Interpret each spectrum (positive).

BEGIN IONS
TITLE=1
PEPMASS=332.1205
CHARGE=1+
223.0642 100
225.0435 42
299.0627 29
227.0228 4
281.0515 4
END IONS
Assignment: Likely siloxane background ion. Retention time: 18.6 min.

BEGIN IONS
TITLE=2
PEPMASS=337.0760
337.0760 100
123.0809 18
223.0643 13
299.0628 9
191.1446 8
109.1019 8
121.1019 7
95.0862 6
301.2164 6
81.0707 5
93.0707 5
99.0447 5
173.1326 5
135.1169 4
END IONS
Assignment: Low-mass fragments fit 135.1169 C10H15+, 123.0809 C8H11O+, 121.1019 C9H13+, 109.1019 C8H13+, 99.0447 C5H7O2+, 95.0862 C7H11+, 93.0707 C7H9+, 81.0707 C6H9+. Formula: undetermined. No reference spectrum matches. Retention time: 18.6 min.

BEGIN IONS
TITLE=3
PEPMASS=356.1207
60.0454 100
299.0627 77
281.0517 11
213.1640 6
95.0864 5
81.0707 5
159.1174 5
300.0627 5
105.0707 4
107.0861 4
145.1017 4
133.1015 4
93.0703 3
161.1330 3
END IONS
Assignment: Low-mass fragments fit 95.0864 C7H11+, 81.0707 C6H9+, 60.0454 C2H6NO+. Formula: undetermined. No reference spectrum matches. Retention time: 18.6 min.

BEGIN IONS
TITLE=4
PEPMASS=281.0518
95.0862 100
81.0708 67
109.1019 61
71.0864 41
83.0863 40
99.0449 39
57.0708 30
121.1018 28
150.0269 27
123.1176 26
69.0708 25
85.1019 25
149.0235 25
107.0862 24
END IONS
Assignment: Low-mass fragments fit 71.0864 C5H11+, 69.0708 C5H9+, 57.0708 C4H9+. Formula: undetermined. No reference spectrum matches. Retention time: 18.6 min.

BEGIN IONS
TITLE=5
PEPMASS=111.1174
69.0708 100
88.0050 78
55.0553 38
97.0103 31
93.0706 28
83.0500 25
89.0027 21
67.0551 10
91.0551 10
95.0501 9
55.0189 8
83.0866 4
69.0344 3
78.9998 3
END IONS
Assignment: Composition C8H15+; not identified further. Retention time: 18.7 min.

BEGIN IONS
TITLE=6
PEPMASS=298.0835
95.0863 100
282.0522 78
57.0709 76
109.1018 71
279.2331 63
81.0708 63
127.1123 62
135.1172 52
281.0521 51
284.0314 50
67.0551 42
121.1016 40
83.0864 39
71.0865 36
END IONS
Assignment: Low-mass fragments fit 135.1172 C10H15+, 127.1123 C8H15O+, 121.1016 C9H13+, 109.1018 C8H13+, 95.0863 C7H11+, 83.0864 C6H11+, 81.0708 C6H9+, 71.0865 C5H11+, 67.0551 C5H7+, 57.0709 C4H9+. Formula: undetermined. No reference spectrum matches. Retention time: 18.7 min.

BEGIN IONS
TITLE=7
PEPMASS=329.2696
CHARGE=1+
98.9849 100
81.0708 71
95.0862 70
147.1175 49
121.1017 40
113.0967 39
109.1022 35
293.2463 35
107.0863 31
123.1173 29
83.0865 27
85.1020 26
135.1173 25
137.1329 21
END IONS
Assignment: Ion C19H37O4+, likely [M+H]+ of C19H36O4; structure open. Retention time: 18.7 min.
Assigned peaks: 81.0708 = C6H9+ | 83.0865 = C6H11+ | 85.1020 = C6H13+ | 95.0862 = C7H11+ | 107.0863 = C8H11+ | 109.1022 = C8H13+ | 113.0967 = C7H13O+ | 121.1017 = C9H13+ | 123.1173 = C9H15+ | 135.1173 = C10H15+ (C9H22O4 lost) | 137.1329 = C10H17+ (C9H20O4 lost) | 147.1175 = C11H15+ (C8H22O4 lost)

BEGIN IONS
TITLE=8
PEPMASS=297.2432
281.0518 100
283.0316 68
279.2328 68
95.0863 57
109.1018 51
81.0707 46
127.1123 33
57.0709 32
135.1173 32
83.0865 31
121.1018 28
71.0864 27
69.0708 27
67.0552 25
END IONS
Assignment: Composition C18H33O3+; not identified further. Retention time: 18.7 min.
Assigned peaks: 57.0709 = C4H9+ | 67.0552 = C5H7+ | 69.0708 = C5H9+ | 71.0864 = C5H11+ | 81.0707 = C6H9+ | 83.0865 = C6H11+ | 95.0863 = C7H11+ | 109.1018 = C8H13+ (C10H20O3 lost) | 121.1018 = C9H13+ (C9H20O3 lost) | 127.1123 = C8H15O+ (C10H18O2 lost) | 135.1173 = C10H15+ (C8H18O3 lost) | 279.2328 = C18H31O2+ (H2O lost)

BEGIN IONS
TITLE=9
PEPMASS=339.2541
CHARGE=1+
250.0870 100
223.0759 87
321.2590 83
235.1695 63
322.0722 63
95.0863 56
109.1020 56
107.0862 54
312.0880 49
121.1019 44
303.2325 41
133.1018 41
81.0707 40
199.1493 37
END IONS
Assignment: Composition C20H35O4+; not identified further. Retention time: 18.7 min.
Assigned peaks: 81.0707 = C6H9+ | 95.0863 = C7H11+ | 107.0862 = C8H11+ | 109.1020 = C8H13+ | 121.1019 = C9H13+ | 133.1018 = C10H13+ | 235.1695 = C15H23O2+ (C5H12O2 lost) | 303.2325 = C20H31O2+ (2 H2O lost)

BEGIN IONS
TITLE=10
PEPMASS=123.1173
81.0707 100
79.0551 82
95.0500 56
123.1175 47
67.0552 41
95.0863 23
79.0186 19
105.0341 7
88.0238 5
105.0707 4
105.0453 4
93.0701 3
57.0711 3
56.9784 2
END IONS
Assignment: Composition C9H15+; not identified further. This scan alone may not settle the call. Retention time: 18.7 min.
Assigned peaks: 67.0552 = C5H7+ (C4H8 lost) | 79.0551 = C6H7+ (C3H8 lost) | 81.0707 = C6H9+ (C3H6 lost) | 95.0863 = C7H11+ (C2H4 lost) | 123.1175 = precursor

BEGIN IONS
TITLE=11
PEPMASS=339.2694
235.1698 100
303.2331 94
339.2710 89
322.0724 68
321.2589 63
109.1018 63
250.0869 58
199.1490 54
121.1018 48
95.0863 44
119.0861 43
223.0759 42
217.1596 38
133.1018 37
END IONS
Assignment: Precursor loses H2O to 321.2589. Low-mass fragments fit 133.1018 C10H13+, 121.1018 C9H13+, 119.0861 C9H11+, 109.1018 C8H13+, 95.0863 C7H11+. Formula: undetermined. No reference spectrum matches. Retention time: 18.8 min.

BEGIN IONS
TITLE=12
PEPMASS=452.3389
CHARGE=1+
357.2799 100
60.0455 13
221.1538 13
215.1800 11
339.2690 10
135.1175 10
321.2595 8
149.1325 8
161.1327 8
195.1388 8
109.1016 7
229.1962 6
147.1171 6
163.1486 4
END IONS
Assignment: [M+NH4]+ of C26H42O5; a weak lead is CC(=O)OC1CCC2(C)C(CCC3C2CC(O)C2(C)C(C(C)CCC(=O)O)CCC32)C1 or something close to it. Likely class: Steroids and steroid derivatives. Retention time: 18.8 min.
Structure candidates for C26H42O5 [M+NH4]+, most likely first: CC(=O)OC1CC2CC(O)CCC2(C)C2CCC3(C)C(C(C)CCC(=O)O)CCC3C12: 0.11 | CC(=O)OC1CCC2(C)C(CCC3C2CC(O)C2(C)C(C(C)CCC(=O)O)CCC32)C1: 0.10 | CC(=O)OC1CCC2(C)C(C1)CC(O)C1C2CCC2(C)C(C(C)CCC(=O)O)CCC12: 0.09 | CC(=O)OC1CC2C(CCC3CC(O)CCC32C)C2CCC(C(C)CCC(=O)O)C12C: 0.05 | none of these: 0.65
Assigned peaks: 109.1016 = C8H13+ | 135.1175 = C10H15+ | 147.1171 = C11H15+ | 149.1325 = C11H17+ | 161.1327 = C12H17+ | 195.1388 = C12H19O2+ | 215.1800 = C16H23+ | 229.1962 = C17H25+ | 321.2595 = C24H33+ (C2H13NO5 lost) | 339.2690 = C24H35O+ (C2H11NO4 lost) | 357.2799 = C24H37O2+ (C2H9NO3 lost)

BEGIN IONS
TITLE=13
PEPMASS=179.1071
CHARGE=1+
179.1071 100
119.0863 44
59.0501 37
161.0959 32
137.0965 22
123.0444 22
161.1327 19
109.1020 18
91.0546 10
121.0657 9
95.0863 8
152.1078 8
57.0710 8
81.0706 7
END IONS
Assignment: Ion C11H15O2+, likely [M+H]+ of C11H14O2; structure open. Retention time: 18.8 min.
Assigned peaks: 57.0710 = C4H9+ (C7H6O2 lost) | 59.0501 = C3H7O+ (C8H8O lost) | 81.0706 = C6H9+ (C5H6O2 lost) | 91.0546 = C7H7+ (C4H8O2 lost) | 95.0863 = C7H11+ (C4H4O2 lost) | 109.1020 = C8H13+ (C3H2O2 lost) | 119.0863 = C9H11+ (C2H4O2 lost) | 121.0657 = C8H9O+ (C3H6O lost) | 123.0444 = C7H7O2+ (C4H8 lost) | 137.0965 = C9H13O+ (C2H2O lost) | 179.1071 = precursor

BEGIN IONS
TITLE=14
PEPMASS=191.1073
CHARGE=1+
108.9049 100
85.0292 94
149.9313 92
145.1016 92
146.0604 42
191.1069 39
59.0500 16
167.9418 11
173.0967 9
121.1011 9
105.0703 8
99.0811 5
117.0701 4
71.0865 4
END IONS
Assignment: Composition C12H15O2+; not identified further. Retention time: 18.8 min.

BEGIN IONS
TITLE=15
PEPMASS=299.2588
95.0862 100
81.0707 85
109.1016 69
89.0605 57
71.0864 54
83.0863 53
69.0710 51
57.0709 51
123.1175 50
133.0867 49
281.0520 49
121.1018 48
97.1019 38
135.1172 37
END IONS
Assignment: Ion C18H35O3+, likely [M+H]+ of C18H34O3; structure open. Retention time: 18.8 min.
Assigned peaks: 57.0709 = C4H9+ | 69.0710 = C5H9+ | 71.0864 = C5H11+ | 81.0707 = C6H9+ | 83.0863 = C6H11+ | 95.0862 = C7H11+ | 97.1019 = C7H13+ | 109.1016 = C8H13+ (C10H22O3 lost) | 121.1018 = C9H13+ (C9H22O3 lost) | 123.1175 = C9H15+ (C9H20O3 lost) | 135.1172 = C10H15+ (C8H20O3 lost)

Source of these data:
Sample origin: Mus musculus
Acquired on: Q-Exactive
Preparation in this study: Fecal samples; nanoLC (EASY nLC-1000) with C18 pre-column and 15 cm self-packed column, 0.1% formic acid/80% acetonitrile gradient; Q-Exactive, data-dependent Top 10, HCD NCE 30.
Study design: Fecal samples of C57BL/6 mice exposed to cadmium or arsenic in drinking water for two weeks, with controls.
Sample: material: feces; medium: drinking water; strain: C57BL/6; time: 2 weeks exposure; method: nanoLC Q-Exactive positive DDA
Project: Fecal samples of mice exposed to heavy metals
